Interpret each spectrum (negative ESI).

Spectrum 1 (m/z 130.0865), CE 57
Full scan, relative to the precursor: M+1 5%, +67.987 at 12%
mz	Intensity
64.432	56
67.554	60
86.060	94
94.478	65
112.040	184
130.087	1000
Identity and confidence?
Ion C6H12NO2-, likely [M-H]- of C6H13NO2; structure open. Observed at 48 s.

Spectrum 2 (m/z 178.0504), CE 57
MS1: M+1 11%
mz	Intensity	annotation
83.136	86
106.216	89
134.060	1000	C8H8NO- (CO2 lost)
135.077	83
178.050	733	precursor
Annotation?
Tentatively Hippuric acid, O=C(O)CNC(=O)c1ccccc1 (C9H9NO3, [M-H]-). Estimated probability 0.52. Observed at 46 s.
Chance of each structure for C9H9NO3 [M-H]-: Hippuric acid, O=C(O)CNC(=O)c1ccccc1 (0.52); (4-carboxybenzoyl)-methanidylazanium, [CH2-][NH2+]C(=O)c1ccc(C(=O)O)cc1 (0.04); [CH-]=[NH+]C1=CC2OC2(C=CC(=O)O)C1 (0.04); something else (0.40)

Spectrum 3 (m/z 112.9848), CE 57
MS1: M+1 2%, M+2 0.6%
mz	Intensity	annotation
68.995	1000	CF3- (CO2 lost)
112.985	35	precursor
Best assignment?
[M-H]- of C2HF3O2, probably Trifluoroacetic acid, O=C(O)C(F)(F)F. This scan alone may not settle the call. Estimated probability 0.78. Observed at 47 s.
Chance of each structure for C2HF3O2 [M-H]-: Trifluoroacetic acid, O=C(O)C(F)(F)F (0.78); something else (0.22)

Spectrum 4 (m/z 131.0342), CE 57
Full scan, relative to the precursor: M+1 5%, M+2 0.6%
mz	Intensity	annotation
69.033	68	C4H5O- (CH2O3 lost)
87.044	1000	C4H7O2- (CO2 lost)
113.023	67	C5H5O3- (H2O lost)
131.034	207	precursor
Annotation?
Tentatively Glutaric acid, O=C(O)CCCC(=O)O (C5H8O4, [M-H]-). Estimated probability 0.65. Observed at 47 s.
Chance of each structure for C5H8O4 [M-H]-: Glutaric acid, O=C(O)CCCC(=O)O (0.65); Methylsuccinic acid, CC(CC(=O)O)C(=O)O (0.04); 2-hydroxy-2-methyl-3-oxobutanoic acid, CC(=O)C(C)(O)C(=O)O (0.03); something else (0.28)

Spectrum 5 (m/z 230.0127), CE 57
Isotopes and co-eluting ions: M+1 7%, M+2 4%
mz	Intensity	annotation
57.975	30	CNS- (C7H8O5 lost)
59.013	55	C2H3O2- (C6H5NO3S lost)
73.011	86	C3H5S- (C5H3NO5 lost)
82.029	29	C4H4NO- (C4H4O4S lost)
96.045	176	C5H6NO- (C3H2O4S lost)
98.990	61	C4H3OS- (C4H5NO4 lost)
108.045	221	C6H6NO- (C2H2O4S lost)
114.001	708	C4H4NOS- (C4H4O4 lost)
142.032	720	C6H8NOS- (C2O4 lost)
169.810	22
186.023	369	C7H8NO3S- (CO2 lost)
195.927	19
230.013	1000	precursor
Identity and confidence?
Tentatively O=C(O)C1CSC2(C(=O)O)CCC(=O)N12 (C8H9NO5S, [M-H]-). Estimated probability 0.54. Observed at 47 s.
Chance of each structure for C8H9NO5S [M-H]-: O=C(O)C1CSC2(C(=O)O)CCC(=O)N12 (0.54); something else (0.46)

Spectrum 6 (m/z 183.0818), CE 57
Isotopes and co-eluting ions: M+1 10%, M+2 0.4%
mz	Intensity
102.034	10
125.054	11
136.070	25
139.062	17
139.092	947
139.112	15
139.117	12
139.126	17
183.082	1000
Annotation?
Neutral losses: CO2 to 139.092. Candidate ion formulas, none certain: C10H12FO2-, score 0.92. The first would be C10H13FO2 as [M-H]-. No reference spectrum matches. Observed at 49 s.

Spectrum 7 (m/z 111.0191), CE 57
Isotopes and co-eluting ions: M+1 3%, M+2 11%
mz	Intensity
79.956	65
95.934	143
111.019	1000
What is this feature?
Ion formula probably C4H3N2O2-. This scan alone may not settle the call. Observed at 47 s.

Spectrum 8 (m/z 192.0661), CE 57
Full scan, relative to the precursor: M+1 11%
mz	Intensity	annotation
67.089	17
74.024	22	C2H4NO2- glycinate
86.032	18
91.054	284	C7H7- (C3H3NO3 lost)
103.949	21
135.044	41	C8H7O2- (C2H3NO lost)
147.044	260	C9H7O2- (CH3NO lost)
148.076	86	C9H10NO- (CO2 lost)
150.039	34
164.071	20	C9H10NO2- (CO lost)
192.066	1000	precursor
Identity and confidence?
[M-H]- of C10H11NO3, probably N-Formyl-phenylalanine, O=CNC(Cc1ccccc1)C(=O)O. Estimated probability 0.79. Observed at 48 s.
Chance of each structure for C10H11NO3 [M-H]-: N-Formyl-phenylalanine, O=CNC(Cc1ccccc1)C(=O)O (0.79); something else (0.21)

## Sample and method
Instrument: Thermo Q Exactive HF hybrid Orbitrap
Sample metadata: material: bacterial growth medium; medium: Brain Heart Infusion; dose: 20 µM; treatment: vehicle (DMSO); run type: medium control; chromatography: HILIC; ACQUITY UPLC BEH Amide (150 x 2.1mm,1.7um)
Dataset: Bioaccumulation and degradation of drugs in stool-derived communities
